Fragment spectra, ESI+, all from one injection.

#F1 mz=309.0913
(309.0908) 100 precursor
(172.0761) 90 C11H10NO+ (loss of C3H7NO3S)
(294.0674) 75 C13H14N2O4S+•
(186.0918) 58 C12H12NO+ (loss of C2H5NO3S)
(250.0775) 32 C12H14N2O2S+•
(171.1046) 30
(174.0917) 27
(157.0891) 20 C11H11N+•
(123.0809) 19 C8H11O+ (loss of C6H6N2O3S)
(170.0969) 16
(239.9238) 14
(187.0955) 13
(304.1455) 11
(173.0801) 11
ID: [M+H]+ of C14H16N2O4S; best candidate, uncertain: CN(C)c1cccc2c(S(=O)(=O)NCC(=O)O)cccc12. Class: Naphthalenes. RT = 16.3 min.
Ranked candidates for C14H16N2O4S [M+H]+: CN(C)c1cccc2c(S(=O)(=O)NCC(=O)O)cccc12: 0.54; not listed: 0.46

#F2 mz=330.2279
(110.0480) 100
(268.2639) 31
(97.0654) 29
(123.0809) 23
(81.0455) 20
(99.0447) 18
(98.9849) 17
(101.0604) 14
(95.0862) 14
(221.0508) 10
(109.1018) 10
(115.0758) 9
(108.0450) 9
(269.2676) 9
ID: Tentative composition C17H32NO5+. Some main peaks are unassigned, so the spectrum may be mixed. RT = 15.7 min

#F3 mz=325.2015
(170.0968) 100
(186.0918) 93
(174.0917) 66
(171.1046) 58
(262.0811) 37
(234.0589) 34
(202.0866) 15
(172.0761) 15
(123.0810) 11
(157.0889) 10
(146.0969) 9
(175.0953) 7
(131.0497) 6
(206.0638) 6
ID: Fragments with one fitting formula: 146.0969 C10H12N+, 123.0810 C8H11O+. RT = 16.3 min

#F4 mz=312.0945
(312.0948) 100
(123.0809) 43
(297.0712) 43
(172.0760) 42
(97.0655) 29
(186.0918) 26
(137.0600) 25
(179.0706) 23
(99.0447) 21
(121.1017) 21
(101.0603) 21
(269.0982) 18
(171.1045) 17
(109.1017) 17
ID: Fragments with one fitting formula: 123.0809 C8H11O+, 121.1017 C9H13+, 109.1017 C8H13+, 101.0603 C5H9O2+, 99.0447 C5H7O2+, 97.0655 C6H9O+. RT = 16.4 min

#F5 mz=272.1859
(88.0223) 100
(123.0809) 49 C8H11O+ (loss of C6H15NO3)
(169.9896) 41
(113.0602) 36 C6H9O2+ (loss of C8H17NO2)
(97.0655) 26 C6H9O+ (loss of C8H17NO3)
(109.1017) 26 C8H13+ (loss of C6H13NO4)
(227.1280) 25 C12H19O4+ (loss of C2H7N)
(95.0862) 22 C7H11+ (loss of C7H15NO4)
(248.9165) 22
(169.0862) 20 C9H13O3+ (loss of C5H13NO)
(111.0809) 19 C7H11O+ (loss of C7H15NO3)
(101.0603) 19 C5H9O2+ (loss of C9H17NO2)
(121.1016) 18 C9H13+ (loss of C5H13NO4)
(99.0447) 16 C5H7O2+ (loss of C9H19NO2)
ID: C14H26NO4+; most likely C14H22O4 as [M+NH4]+. No structure assigned. RT = 16.4 min

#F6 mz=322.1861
(186.0918) 100
(171.1045) 78
(170.0968) 75
(172.0760) 56 C11H10NO+ (loss of C3H18O6)
(174.0917) 45
(157.0889) 42 C11H11N+•
(308.0830) 28
(234.0592) 23
(187.0956) 12
(175.0954) 12
(252.0691) 11
(172.1077) 9
(202.0870) 9
(70.0660) 9
ID: Ion formula C14H28NO7+; adduct and structure open. This scan alone may not settle the call. RT = 16.3 min

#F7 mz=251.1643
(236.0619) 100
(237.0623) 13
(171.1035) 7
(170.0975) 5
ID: Ion formula C15H23O3+; adduct and structure open. This scan alone may not settle the call. RT = 16.4 min

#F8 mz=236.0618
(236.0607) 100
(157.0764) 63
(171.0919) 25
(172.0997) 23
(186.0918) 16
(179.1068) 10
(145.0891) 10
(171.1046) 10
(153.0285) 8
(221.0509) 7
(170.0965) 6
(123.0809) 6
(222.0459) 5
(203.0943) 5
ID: Fragments with one fitting formula: 157.0764 C10H9N2+. RT = 15.7 min

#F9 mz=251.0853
(251.0853) 100 precursor
(236.0618) 75 C11H12N2O2S+•
(237.0621) 9
(171.1041) 4
(170.0968) 3
ID: [M+H]+ of C12H14N2O2S, probably Dansylamide, CN(C)c1cccc2c(S(N)(=O)=O)cccc12. Class: Naphthalenes. RT = 15.7 min.
Ranked candidates for C12H14N2O2S [M+H]+: Dansylamide, CN(C)c1cccc2c(S(N)(=O)=O)cccc12: 0.78; not listed: 0.22

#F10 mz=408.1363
(251.0853) 100 C12H15N2O2S+ (loss of C10H7NO)
(363.1016) 34
(158.0605) 22 C10H8NO+
(174.0917) 22
(261.0696) 17 C13H13N2O2S+ (loss of C9H9NO)
(252.0856) 14 C16H14NS+ (loss of C6H8N2O3)
(130.0655) 14 C9H8N+
(171.1046) 14
(236.0608) 12
(170.0967) 11
(186.0917) 11 C12H12NO+
(390.1277) 10 C22H20N3O2S+ (loss of H2O)
(408.1367) 8 precursor
(234.0590) 7 C12H12NO2S+ (loss of C10H10N2O)
ID: C22H22N3O3S+; most likely C22H21N3O3S as [M+H]+. No structure assigned. RT = 16.3 min

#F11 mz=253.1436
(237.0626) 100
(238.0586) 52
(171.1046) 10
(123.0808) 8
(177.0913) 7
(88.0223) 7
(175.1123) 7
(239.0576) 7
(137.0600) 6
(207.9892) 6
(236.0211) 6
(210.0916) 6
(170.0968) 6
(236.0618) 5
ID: Tentative composition C14H21O4+. The call may need more than this one scan. RT = 16.4 min

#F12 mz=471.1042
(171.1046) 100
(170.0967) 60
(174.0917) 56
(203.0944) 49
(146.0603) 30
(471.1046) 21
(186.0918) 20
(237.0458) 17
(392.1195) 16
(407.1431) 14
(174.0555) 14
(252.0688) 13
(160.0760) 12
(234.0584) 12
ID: Formula candidates: C14H25N4O10P2+ 0.27. RT = 16.4 min

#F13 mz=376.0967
(170.0968) 100
(174.0918) 52
(234.0588) 30 C12H12NO2S+ (loss of C5H6N2O3)
(252.0693) 17 C12H14NO3S+ (loss of C5H4N2O2)
(202.0868) 14 C12H12NO2+ (loss of C5H6N2O3S)
(171.1009) 10
(186.0918) 8 C12H12NO+ (loss of C5H6N2O4S)
(206.0639) 7 C11H12NOS+ (loss of C6H6N2O4)
(146.0968) 7 C10H12N+
(125.0348) 5 C5H5N2O2+
(175.0948) 5
(131.0494) 4 C9H7O+
(72.0453) 4
(131.0729) 4
ID: C17H18N3O5S+; most likely C17H17N3O5S as [M+H]+. No structure assigned. Class: Naphthalenes. RT = 15.7 min.
Ranked candidates for C17H17N3O5S [M+H]+: Cc1c(C(=O)O)noc1NS(=O)(=O)c1cccc2c(N(C)C)cccc12 (in silico): 0.16; Cc1noc(NS(=O)(=O)c2cccc3c(N(C)C)cccc23)c1C(=O)O: 0.10; not listed: 0.74

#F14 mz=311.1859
(186.0918) 100
(179.0706) 89 C10H11O3+ (loss of C7H16O2)
(137.0601) 75 C8H9O2+ (loss of C9H18O3)
(172.0760) 68
(123.0809) 61 C8H11O+ (loss of C9H16O4)
(297.0711) 61
(269.0984) 53
(171.1044) 49
(97.0654) 42 C6H9O+
(109.1017) 28 C8H13+
(57.0707) 28 C4H9+
(157.0889) 28
(270.1065) 26
(174.0919) 25
ID: Tentative composition C17H27O5+. The call may need more than this one scan. RT = 16.4 min

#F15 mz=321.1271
(170.0968) 100
(174.0917) 46
(321.1273) 41 precursor
(260.0743) 33 C14H14NO2S+ (loss of C2H7NO)
(234.0587) 32 C12H12NO2S+ (loss of C4H9NO)
(171.1034) 15
(186.0917) 15 C12H12NO+ (loss of C4H9NO2S)
(202.0868) 11 C12H12NO2+ (loss of C4H9NOS)
(146.0970) 7 C10H12N+ (loss of C6H9NO3S)
(206.0638) 6 C11H12NOS+ (loss of C5H9NO2)
(175.0953) 5
(131.0497) 5 C9H7O+ (loss of C7H14N2O2S)
(172.0760) 5 C11H10NO+ (loss of C5H11NO2S)
(261.0775) 4
ID: C16H21N2O3S+; most likely C16H20N2O3S as [M+H]+. No structure assigned. Class: Naphthalenes. RT = 16.4 min

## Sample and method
Source given for the study: environmental samples
Material: fracking fluid
Method: amino acid targeted analysis
Dataset: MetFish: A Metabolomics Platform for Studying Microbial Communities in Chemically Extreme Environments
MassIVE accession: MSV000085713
